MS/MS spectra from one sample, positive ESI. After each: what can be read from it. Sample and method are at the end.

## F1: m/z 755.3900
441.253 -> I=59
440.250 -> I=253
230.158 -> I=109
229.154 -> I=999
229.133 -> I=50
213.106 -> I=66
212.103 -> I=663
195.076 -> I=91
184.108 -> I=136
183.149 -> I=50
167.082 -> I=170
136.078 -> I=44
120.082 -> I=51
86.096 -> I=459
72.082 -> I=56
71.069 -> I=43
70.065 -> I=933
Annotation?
C33H55N8O12+; most likely C33H54N8O12 as [M+H]+. No structure assigned. Observed at 2.5 min.
Peaks:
229.154 C11H21N2O3+
229.133 C14H17N2O+
212.103 C9H14N3O3+
195.076 C9H11N2O3+
184.108 C8H14N3O2+
183.149 C10H19N2O+
167.082 C8H11N2O2+
86.096 C5H12N+
72.082 C4H10N+
70.065 C4H8N+

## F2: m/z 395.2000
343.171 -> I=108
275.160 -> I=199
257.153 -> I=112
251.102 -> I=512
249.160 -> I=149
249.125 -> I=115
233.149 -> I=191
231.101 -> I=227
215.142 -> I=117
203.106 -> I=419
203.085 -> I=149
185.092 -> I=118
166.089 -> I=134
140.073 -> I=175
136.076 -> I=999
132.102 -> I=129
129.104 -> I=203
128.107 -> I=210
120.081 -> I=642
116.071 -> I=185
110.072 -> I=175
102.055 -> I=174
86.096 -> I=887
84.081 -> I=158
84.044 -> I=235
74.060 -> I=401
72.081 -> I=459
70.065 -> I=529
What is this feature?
Precursor loses C6H10O5 to 233.149. Low-mass fragments fit 120.081 C8H10N+, 116.071 C5H10NO2+, 102.055 C4H8NO2+, 86.096 C5H12N+, 84.081 C5H10N+, 84.044 C4H6NO+, 74.060 C3H8NO+, 72.081 C4H10N+, 70.065 C4H8N+. Often a marker: 120.081 (phenylalanine immonium), 86.096 (leucine or isoleucine immonium), 84.081 (lysine or pipecolate immonium); isomers are possible. Candidate ion formulas, none certain: C20H31N2O4S+ (92% of fragment height). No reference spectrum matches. Observed at 1.6 min.

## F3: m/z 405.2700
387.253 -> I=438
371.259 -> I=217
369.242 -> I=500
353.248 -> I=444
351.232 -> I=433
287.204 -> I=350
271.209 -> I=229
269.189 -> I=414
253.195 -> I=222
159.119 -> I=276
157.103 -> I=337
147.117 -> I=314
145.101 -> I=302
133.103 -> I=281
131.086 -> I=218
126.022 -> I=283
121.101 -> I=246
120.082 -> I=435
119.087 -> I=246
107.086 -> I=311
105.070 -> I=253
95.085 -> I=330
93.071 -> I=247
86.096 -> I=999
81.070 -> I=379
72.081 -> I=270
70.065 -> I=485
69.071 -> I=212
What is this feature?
Low-mass fragments fit 147.117 C11H15+, 145.101 C11H13+, 131.086 C10H11+, 121.101 C9H13+, 107.086 C8H11+, 105.070 C8H9+, 95.085 C7H11+, 93.071 C7H9+, 86.096 C5H12N+, 81.070 C6H9+, 72.081 C4H10N+, 70.065 C4H8N+, 69.071 C5H9+. Often a marker: 86.096 (leucine or isoleucine immonium), 70.065 (proline immonium); isomers are possible. No confident formula. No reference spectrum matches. Observed at 3.0 min.

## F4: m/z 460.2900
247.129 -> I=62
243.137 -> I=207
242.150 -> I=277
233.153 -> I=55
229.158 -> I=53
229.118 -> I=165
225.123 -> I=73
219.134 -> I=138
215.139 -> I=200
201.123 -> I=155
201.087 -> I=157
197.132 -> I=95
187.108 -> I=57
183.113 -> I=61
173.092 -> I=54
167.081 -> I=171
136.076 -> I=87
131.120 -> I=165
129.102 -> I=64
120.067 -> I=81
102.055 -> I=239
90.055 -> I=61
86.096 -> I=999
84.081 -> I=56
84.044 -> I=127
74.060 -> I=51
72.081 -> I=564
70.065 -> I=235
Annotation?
Low-mass fragments fit 102.055 C4H8NO2+, 90.055 C3H8NO2+, 86.096 C5H12N+, 84.081 C5H10N+, 84.044 C4H6NO+, 74.060 C3H8NO+, 72.081 C4H10N+, 70.065 C4H8N+. Often a marker: 86.096 (leucine or isoleucine immonium), 70.065 (proline immonium); isomers are possible. No confident formula. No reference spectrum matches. Observed at 1.7 min.

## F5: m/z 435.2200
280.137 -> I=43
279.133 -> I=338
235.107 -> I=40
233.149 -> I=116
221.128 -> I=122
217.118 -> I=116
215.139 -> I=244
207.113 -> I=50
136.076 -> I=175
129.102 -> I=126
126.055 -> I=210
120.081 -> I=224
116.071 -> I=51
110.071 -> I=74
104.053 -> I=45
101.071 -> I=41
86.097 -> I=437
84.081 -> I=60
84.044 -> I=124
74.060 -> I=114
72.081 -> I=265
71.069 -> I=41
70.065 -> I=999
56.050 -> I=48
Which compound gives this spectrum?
Low-mass fragments fit 120.081 C8H10N+, 116.071 C5H10NO2+, 86.097 C5H12N+, 84.081 C5H10N+, 84.044 C4H6NO+, 74.060 C3H8NO+, 72.081 C4H10N+, 70.065 C4H8N+. Often a marker: 120.081 (phenylalanine immonium), 86.097 (leucine or isoleucine immonium), 70.065 (proline immonium); isomers are possible. No confident formula. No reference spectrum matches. Observed at 2.0 min.

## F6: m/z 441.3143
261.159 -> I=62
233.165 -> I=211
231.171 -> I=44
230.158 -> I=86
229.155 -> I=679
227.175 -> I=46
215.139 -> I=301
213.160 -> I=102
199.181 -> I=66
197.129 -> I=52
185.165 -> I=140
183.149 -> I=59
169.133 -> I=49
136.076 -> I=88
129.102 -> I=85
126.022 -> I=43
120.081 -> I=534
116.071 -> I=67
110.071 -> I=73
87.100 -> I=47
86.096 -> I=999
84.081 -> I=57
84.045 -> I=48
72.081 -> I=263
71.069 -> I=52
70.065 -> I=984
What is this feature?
Low-mass fragments fit 120.081 C8H10N+, 116.071 C5H10NO2+, 86.096 C5H12N+, 84.081 C5H10N+, 72.081 C4H10N+, 70.065 C4H8N+. Often a marker: 120.081 (phenylalanine immonium), 70.065 (proline immonium); isomers are possible. Candidate ion formulas, none certain: C24H45N2O3S+ (94% of fragment height). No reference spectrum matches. Observed at 2.6 min.

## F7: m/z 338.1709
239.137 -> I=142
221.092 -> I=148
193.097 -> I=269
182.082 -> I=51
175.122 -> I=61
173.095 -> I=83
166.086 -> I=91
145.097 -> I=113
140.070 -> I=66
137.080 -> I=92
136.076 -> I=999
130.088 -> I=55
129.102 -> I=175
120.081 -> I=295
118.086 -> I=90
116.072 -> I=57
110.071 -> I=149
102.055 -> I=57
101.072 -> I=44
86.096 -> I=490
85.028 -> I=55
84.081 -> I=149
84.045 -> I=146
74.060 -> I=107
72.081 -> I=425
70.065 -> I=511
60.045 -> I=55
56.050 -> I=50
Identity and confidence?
Tentatively Ala-Thr-Phe, CC(N)C(=O)NC(C(=O)NC(Cc1ccccc1)C(=O)O)C(C)O or a related isomer (C16H23N3O5, [M+H]+). Observed at 1.7 min.
Possible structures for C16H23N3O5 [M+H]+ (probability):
Ala-Thr-Phe, CC(N)C(=O)NC(C(=O)NC(Cc1ccccc1)C(=O)O)C(C)O 0.11
Thr-Ala-Phe, CC(NC(=O)C(N)C(C)O)C(=O)NC(Cc1ccccc1)C(=O)O 0.04
not listed 0.85
Peaks:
221.092 C11H13N2O3+ loss of C5H11NO2
193.097 C10H13N2O2+ loss of C6H11NO3
182.082 C9H12NO3+ loss of C7H12N2O2
175.122 C11H15N2+ loss of C5H9NO5
166.086 C9H12NO2+ loss of C7H12N2O3
145.097 C6H13N2O2+ loss of C10H11NO3
140.070 C7H10NO2+ loss of C9H14N2O3
136.076 C8H10NO+
129.102 C6H13N2O+
120.081 C8H10N+
118.086 C5H12NO2+
116.072 C5H10NO2+
110.071 C5H8N3+
102.055 C4H8NO2+
101.072 C4H9N2O+
86.096 C5H12N+
85.028 C4H5O2+
84.081 C5H10N+
84.045 C4H6NO+
74.060 C3H8NO+
72.081 C4H10N+
70.065 C4H8N+
60.045 C2H6NO+
56.050 C3H6N+

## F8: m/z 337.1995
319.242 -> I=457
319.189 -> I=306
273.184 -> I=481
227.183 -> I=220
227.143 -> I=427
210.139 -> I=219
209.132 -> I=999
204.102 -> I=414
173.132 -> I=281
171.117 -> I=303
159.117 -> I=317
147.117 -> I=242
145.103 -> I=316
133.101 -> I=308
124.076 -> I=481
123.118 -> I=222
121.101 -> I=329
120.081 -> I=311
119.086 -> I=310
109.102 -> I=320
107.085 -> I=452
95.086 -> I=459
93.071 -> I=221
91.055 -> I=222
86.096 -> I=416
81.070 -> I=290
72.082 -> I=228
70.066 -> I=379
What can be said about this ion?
Precursor loses H2O to 319.189, CH2O2 + H2O to 273.184. Low-mass fragments fit 173.132 C13H17+, 171.117 C13H15+, 159.117 C12H15+, 147.117 C11H15+, 133.101 C10H13+, 121.101 C9H13+, 120.081 C8H10N+, 119.086 C9H11+, 109.102 C8H13+, 107.085 C8H11+, 95.086 C7H11+, 93.071 C7H9+, 91.055 C7H7+, 86.096 C5H12N+, 81.070 C6H9+, 72.082 C4H10N+, 70.066 C4H8N+. Often a marker: 120.081 (phenylalanine immonium), 91.055 (benzyl or tropylium), 86.096 (leucine or isoleucine immonium); isomers are possible. Candidate ion formulas, none certain: C20H25N4O+ (90% of fragment height). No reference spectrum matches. Observed at 3.2 min.

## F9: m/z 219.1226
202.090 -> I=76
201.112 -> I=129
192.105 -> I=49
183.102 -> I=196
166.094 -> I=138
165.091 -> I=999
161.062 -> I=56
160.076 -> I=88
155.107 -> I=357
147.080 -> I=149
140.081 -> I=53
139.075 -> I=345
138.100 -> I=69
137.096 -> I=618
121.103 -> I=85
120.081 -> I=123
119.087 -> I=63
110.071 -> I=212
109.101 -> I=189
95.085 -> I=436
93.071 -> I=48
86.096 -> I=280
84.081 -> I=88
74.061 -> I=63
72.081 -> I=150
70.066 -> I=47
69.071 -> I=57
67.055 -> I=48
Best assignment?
Precursor loses H2O to 201.112, 2 H2O to 183.102, 3 H2O to 165.091, CH2O2 + H2O to 155.107. Low-mass fragments fit 120.081 C8H10N+, 109.101 C8H13+, 95.085 C7H11+, 86.096 C5H12N+, 84.081 C5H10N+, 74.061 C3H8NO+, 72.081 C4H10N+, 69.071 C5H9+. Often a marker: 86.096 (leucine or isoleucine immonium); isomers are possible. No confident formula. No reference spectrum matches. Observed at 2.2 min.

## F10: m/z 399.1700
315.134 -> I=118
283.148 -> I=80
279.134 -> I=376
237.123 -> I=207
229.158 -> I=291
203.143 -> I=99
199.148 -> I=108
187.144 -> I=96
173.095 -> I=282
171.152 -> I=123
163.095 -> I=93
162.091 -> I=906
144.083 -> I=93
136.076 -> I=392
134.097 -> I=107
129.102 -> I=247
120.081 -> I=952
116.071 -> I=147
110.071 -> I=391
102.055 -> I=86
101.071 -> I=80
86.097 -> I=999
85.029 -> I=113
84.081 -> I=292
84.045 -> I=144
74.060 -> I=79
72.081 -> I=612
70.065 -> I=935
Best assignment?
Low-mass fragments fit 134.097 C9H12N+, 120.081 C8H10N+, 116.071 C5H10NO2+, 102.055 C4H8NO2+, 101.071 C4H9N2O+, 86.097 C5H12N+, 85.029 C4H5O2+, 84.081 C5H10N+, 84.045 C4H6NO+, 74.060 C3H8NO+, 72.081 C4H10N+, 70.065 C4H8N+. Often a marker: 120.081 (phenylalanine immonium), 86.097 (leucine or isoleucine immonium), 84.081 (lysine or pipecolate immonium); isomers are possible. Candidate ion formulas, none certain: C22H24FN2O4+ (97% of fragment height). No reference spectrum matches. Observed at 2.0 min.

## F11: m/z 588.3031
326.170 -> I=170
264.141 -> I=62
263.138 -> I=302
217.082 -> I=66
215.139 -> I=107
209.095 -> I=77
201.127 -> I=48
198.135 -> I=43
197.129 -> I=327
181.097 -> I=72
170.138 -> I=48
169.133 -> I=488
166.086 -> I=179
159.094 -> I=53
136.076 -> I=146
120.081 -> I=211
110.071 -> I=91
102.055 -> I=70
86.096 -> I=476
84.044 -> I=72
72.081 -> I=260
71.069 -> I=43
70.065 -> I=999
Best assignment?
Low-mass fragments fit 120.081 C8H10N+, 102.055 C4H8NO2+, 86.096 C5H12N+, 84.044 C4H6NO+, 72.081 C4H10N+, 70.065 C4H8N+. Often a marker: 120.081 (phenylalanine immonium), 86.096 (leucine or isoleucine immonium), 70.065 (proline immonium); isomers are possible. No confident formula. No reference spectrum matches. Observed at 2.5 min.

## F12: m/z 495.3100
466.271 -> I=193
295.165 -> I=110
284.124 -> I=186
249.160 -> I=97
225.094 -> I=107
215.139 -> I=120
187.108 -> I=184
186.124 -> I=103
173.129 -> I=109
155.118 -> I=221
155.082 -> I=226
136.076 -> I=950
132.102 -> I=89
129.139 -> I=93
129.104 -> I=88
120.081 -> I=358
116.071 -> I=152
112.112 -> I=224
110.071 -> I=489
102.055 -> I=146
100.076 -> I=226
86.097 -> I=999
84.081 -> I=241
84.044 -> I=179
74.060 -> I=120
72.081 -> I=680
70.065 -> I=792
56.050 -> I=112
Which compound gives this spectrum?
Low-mass fragments fit 129.139 C7H17N2+, 120.081 C8H10N+, 116.071 C5H10NO2+, 112.112 C7H14N+, 102.055 C4H8NO2+, 86.097 C5H12N+, 84.081 C5H10N+, 84.044 C4H6NO+, 74.060 C3H8NO+, 72.081 C4H10N+, 70.065 C4H8N+, 56.050 C3H6N+. Often a marker: 120.081 (phenylalanine immonium), 86.097 (leucine or isoleucine immonium), 84.081 (lysine or pipecolate immonium); isomers are possible. No confident formula. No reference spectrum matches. Observed at 2.2 min.

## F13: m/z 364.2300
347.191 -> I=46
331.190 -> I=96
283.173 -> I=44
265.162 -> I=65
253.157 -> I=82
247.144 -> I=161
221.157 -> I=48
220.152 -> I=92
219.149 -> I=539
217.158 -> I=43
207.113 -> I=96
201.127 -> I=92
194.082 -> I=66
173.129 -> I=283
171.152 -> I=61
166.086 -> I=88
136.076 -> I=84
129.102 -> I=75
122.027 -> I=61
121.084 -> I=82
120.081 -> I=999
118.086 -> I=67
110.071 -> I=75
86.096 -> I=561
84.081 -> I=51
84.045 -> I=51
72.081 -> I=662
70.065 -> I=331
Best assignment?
Low-mass fragments fit 120.081 C8H10N+, 118.086 C5H12NO2+, 86.096 C5H12N+, 84.081 C5H10N+, 84.045 C4H6NO+, 72.081 C4H10N+, 70.065 C4H8N+. Often a marker: 120.081 (phenylalanine immonium), 86.096 (leucine or isoleucine immonium), 70.065 (proline immonium); isomers are possible. No confident formula. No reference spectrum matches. Observed at 2.5 min.

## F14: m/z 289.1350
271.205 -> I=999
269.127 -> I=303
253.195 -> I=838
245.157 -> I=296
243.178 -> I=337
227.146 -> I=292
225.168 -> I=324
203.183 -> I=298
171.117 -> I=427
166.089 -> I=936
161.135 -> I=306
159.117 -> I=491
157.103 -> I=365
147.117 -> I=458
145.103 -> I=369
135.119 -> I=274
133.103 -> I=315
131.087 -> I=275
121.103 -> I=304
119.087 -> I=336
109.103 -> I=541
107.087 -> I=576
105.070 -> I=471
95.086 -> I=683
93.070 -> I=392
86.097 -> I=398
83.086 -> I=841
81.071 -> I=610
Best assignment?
Low-mass fragments fit 171.117 C13H15+, 159.117 C12H15+, 147.117 C11H15+, 107.087 C8H11+, 105.070 C8H9+, 95.086 C7H11+, 93.070 C7H9+, 86.097 C5H12N+, 83.086 C6H11+, 81.071 C6H9+. Often a marker: 86.097 (leucine or isoleucine immonium); isomers are possible. No confident formula. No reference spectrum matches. Observed at 3.2 min.

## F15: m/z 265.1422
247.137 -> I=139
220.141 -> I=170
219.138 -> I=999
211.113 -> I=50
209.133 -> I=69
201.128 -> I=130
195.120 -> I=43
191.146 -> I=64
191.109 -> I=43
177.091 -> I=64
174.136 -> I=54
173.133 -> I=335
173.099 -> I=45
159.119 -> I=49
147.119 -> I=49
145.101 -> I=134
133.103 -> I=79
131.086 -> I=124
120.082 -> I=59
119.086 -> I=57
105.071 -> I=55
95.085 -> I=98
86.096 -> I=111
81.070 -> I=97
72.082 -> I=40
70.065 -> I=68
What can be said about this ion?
Precursor loses CH2O2 to 219.138, CH2O2 + H2O to 201.128. Low-mass fragments fit 173.133 C13H17+, 145.101 C11H13+, 131.086 C10H11+, 119.086 C9H11+, 95.085 C7H11+, 86.096 C5H12N+, 81.070 C6H9+, 70.065 C4H8N+. No confident formula. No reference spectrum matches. Observed at 2.9 min.

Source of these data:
Organism or sample type: Mus musculus
Instrument: Q Exactive
Sample: method: RPLC positive mode Q Exactive; health: healthy; genotype: Ldlr knockout; treatment: air (control); medium: high-fat diet; time: age 13 weeks; material: feces
Project: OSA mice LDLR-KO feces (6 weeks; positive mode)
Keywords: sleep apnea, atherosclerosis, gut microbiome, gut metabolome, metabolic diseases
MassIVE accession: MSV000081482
